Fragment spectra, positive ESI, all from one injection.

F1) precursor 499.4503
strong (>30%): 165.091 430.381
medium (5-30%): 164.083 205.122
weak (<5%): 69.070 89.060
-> Likely formula C34H58O2 ([M+H]+, ion C34H59O2+). Class: Prenol lipids. Estimated probability 0.89. tR 16.6 min.
Peak formulas, by exact mass: m/z 430.381 C29H50O2+•; m/z 205.122 C13H17O2+; m/z 165.091 C10H13O2+; m/z 164.083 C10H12O2+•
Chance of each structure for C34H58O2 [M+H]+: CC(C)=CCOc1c(C)c(C)c2c(c1C)CCC(C)(CCCC(C)CCCC(C)CCCC(C)C)O2 (in silico), p=12%; CC(C)=CCC1Cc2c(C)c(O)c(C)c(C)c2OC1(C)CCCC(C)CCCC(C)CCCC(C)C, p=7%; none of these, p=81%

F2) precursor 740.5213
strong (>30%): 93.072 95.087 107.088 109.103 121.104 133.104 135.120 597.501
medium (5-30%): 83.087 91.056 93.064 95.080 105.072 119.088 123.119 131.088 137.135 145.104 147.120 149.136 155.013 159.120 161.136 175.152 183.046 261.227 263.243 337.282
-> Ion formula C41H75NO8P+; adduct and structure open. Much of the strong signal is not assigned to this ion. tR 16.6 min.

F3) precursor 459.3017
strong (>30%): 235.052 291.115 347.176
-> Likely formula C28H43O3P ([M+H]+, ion C28H44O3P+). Class: Benzene and substituted derivatives. Estimated probability 0.90. tR 16.6 min.
Peak formulas, by exact mass: m/z 347.176 C20H28O3P+; m/z 291.115 C16H20O3P+; m/z 235.052 C12H12O3P+
Chance of each structure for C28H43O3P [M+H]+: bis(2,4-ditert-butylphenyl) hydrogen phosphite, CC(C)(C)c1ccc(OP(O)Oc2ccc(C(C)(C)C)cc2C(C)(C)C)c(C(C)(C)C)c1, p=49%; bis(3,5-ditert-butylphenyl) hydrogen phosphite, CC(C)(C)c1cc(OP(O)Oc2cc(C(C)(C)C)cc(C(C)(C)C)c2)cc(C(C)(C)C)c1, p=3%; bis(3,4-ditert-butylphenyl) hydrogen phosphite, CC(C)(C)c1ccc(OP(O)Oc2ccc(C(C)(C)C)c(C(C)(C)C)c2)cc1C(C)(C)C, p=3%; none of these, p=45%

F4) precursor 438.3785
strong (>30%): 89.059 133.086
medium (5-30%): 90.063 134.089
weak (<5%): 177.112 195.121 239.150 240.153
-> Likely formula C23H48O6 ([M+NH4]+, ion C23H52NO6+). Class: Organooxygen compounds. Estimated probability 0.89. tR 16.7 min.
Chance of each structure for C23H48O6 [M+NH4]+: 2-[2-[2-[2-(2-tridecoxyethoxy)ethoxy]ethoxy]ethoxy]ethanol, CCCCCCCCCCCCCOCCOCCOCCOCCOCCO, p=10%; CCCCCCCCCCCC(C)OCCOCCOCCOCCOCCO (in silico), p=7%; none of these, p=83%

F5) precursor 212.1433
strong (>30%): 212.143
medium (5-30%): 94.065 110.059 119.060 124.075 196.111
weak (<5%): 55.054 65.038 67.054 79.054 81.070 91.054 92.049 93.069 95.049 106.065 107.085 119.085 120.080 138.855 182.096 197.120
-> Tentative composition C15H18N+. Estimated probability 0.70. tR 16.7 min.
Peak formulas, by exact mass: m/z 212.143 C15H18N+ (precursor); m/z 197.120 C14H15N+•; m/z 196.111 C14H14N+ loss of CH4; m/z 182.096 C13H12N+ loss of C2H6; m/z 120.080 C8H10N+ loss of C7H8; m/z 119.085 C9H11+ loss of C6H7N; m/z 107.085 C8H11+; m/z 106.065 C7H8N+; m/z 94.065 C6H8N+; m/z 93.069 C7H9+; m/z 92.049 C6H6N+; m/z 91.054 C7H7+; m/z 81.070 C6H9+; m/z 79.054 C6H7+; m/z 67.054 C5H7+; m/z 65.038 C5H5+; m/z 55.054 C4H7+

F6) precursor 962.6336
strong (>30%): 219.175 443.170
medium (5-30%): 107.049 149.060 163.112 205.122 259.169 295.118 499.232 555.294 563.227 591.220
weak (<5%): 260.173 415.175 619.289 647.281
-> Tentatively CC(C)(C)c1cc(CCC(=O)OCC(COC=O)(COC(=O)CCc2cc(C(C)(C)C)c(O)c(C(C)(C)C)c2)COC(=O)CCc2cc(C(C)(C)C)c(O)c(C(C)(C)C)c2)cc(C(C)(C)C)c1O (C57H84O11, [M+NH4]+). Estimated probability 0.59. tR 16.7 min.
Peak formulas, by exact mass: m/z 563.227 C32H35O9+; m/z 555.294 C32H43O8+; m/z 499.232 C28H35O8+; m/z 443.170 C24H27O8+; m/z 415.175 C23H27O7+; m/z 259.169 C17H23O2+; m/z 219.175 C15H23O+; m/z 205.122 C13H17O2+; m/z 163.112 C11H15O+; m/z 149.060 C9H9O2+; m/z 107.049 C7H7O+
Chance of each structure for C57H84O11 [M+NH4]+: CC(C)(C)c1cc(CCC(=O)OCC(COC=O)(COC(=O)CCc2cc(C(C)(C)C)c(O)c(C(C)(C)C)c2)COC(=O)CCc2cc(C(C)(C)C)c(O)c(C(C)(C)C)c2)cc(C(C)(C)C)c1O, p=59%; none of these, p=41%

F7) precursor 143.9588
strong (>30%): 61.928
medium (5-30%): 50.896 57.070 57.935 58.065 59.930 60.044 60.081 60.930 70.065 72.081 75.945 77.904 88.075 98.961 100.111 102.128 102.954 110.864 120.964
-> Likely inorganic or metal-containing ion. Estimated probability 0.80. tR 16.8 min.

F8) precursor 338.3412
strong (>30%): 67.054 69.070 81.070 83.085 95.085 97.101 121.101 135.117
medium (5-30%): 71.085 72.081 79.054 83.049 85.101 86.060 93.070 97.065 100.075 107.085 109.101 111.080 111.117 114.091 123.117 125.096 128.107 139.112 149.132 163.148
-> Likely formula C22H43NO ([M+H]+, ion C22H44NO+). Class: Fatty Acyls. Estimated probability 0.93. tR 16.8 min.
Peak formulas, by exact mass: m/z 163.148 C12H19+; m/z 149.132 C11H17+; m/z 139.112 C9H15O+; m/z 135.117 C10H15+; m/z 128.107 C7H14NO+; m/z 125.096 C8H13O+; m/z 123.117 C9H15+; m/z 121.101 C9H13+; m/z 114.091 C6H12NO+; m/z 111.117 C8H15+; m/z 111.080 C7H11O+; m/z 109.101 C8H13+; m/z 107.085 C8H11+; m/z 100.075 C5H10NO+; m/z 97.101 C7H13+; m/z 97.065 C6H9O+; m/z 95.085 C7H11+; m/z 93.070 C7H9+; m/z 86.060 C4H8NO+; m/z 85.101 C6H13+; m/z 83.085 C6H11+; m/z 83.049 C5H7O+; m/z 81.070 C6H9+; m/z 79.054 C6H7+; m/z 72.081 C4H10N+; m/z 71.085 C5H11+; m/z 69.070 C5H9+; m/z 67.054 C5H7+

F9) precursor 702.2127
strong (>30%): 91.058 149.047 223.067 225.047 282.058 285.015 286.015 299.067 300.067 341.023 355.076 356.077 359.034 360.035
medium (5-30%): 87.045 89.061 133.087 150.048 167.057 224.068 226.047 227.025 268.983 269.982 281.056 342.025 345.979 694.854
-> Likely siloxane background ion. Estimated probability 0.95. tR 16.8 min.

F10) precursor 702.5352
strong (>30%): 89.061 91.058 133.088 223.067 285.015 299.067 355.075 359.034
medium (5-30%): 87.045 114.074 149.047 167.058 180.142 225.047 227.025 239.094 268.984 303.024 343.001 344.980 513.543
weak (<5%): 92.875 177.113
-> Tentative composition C35H76NO12+. A better scan would help confirm this. tR 16.8 min.

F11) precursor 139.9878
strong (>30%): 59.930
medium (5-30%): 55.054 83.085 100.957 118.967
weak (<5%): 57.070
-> Likely inorganic or metal-containing ion. A better scan would help confirm this. Estimated probability 0.78. tR 16.8 min.

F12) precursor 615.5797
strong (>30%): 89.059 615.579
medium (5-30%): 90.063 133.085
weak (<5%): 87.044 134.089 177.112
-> [M+Na]+ of C38H76N2O2; probably CCCCCCCCCCCCCCCCCC(=O)NCCNC(=O)CCCCCCCCCCCCCCCCC or a near isomer. Class: Fatty Acyls. This ion alone may not settle the call. Estimated probability 0.70. tR 16.8 min.
Peak formulas, by exact mass: m/z 615.579 C38H76N2NaO2+ (precursor); m/z 87.044 C4H7O2+

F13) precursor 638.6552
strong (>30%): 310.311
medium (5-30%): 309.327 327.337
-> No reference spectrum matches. Candidate ion formulas, none certain: C40H84N3O2+ 0.17. tR 16.8 min.

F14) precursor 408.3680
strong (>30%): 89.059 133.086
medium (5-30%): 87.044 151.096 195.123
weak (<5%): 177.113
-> Tentatively 2-[2-[2-(2-tetradecoxyethoxy)ethoxy]ethoxy]ethanol, CCCCCCCCCCCCCCOCCOCCOCCOCCO or a related isomer (C22H46O5, [M+NH4]+). Class: Organooxygen compounds. Estimated probability 0.65. tR 16.9 min.
Peak formulas, by exact mass: m/z 195.123 C8H19O5+; m/z 151.096 C6H15O4+; m/z 87.044 C4H7O2+
Chance of each structure for C22H46O5 [M+NH4]+: 2-[2-[2-(2-tetradecoxyethoxy)ethoxy]ethoxy]ethanol, CCCCCCCCCCCCCCOCCOCCOCCOCCO, p=65%; none of these, p=35%

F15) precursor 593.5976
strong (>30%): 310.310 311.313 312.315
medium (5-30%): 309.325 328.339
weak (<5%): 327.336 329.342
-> Ion formula C38H77N2O2+; adduct and structure open. Much of the strong signal is not assigned to this ion. tR 16.9 min.

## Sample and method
Organism or sample type: Piper
MS platform: Orbitrap ID-X
Preparation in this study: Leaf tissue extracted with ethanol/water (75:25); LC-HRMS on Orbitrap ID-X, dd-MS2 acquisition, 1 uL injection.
Extract: ethanol/water 75:25
Method: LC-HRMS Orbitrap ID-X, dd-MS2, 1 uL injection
Material: leaf
Study: Piper Plants LC-HRMS Screening
Repository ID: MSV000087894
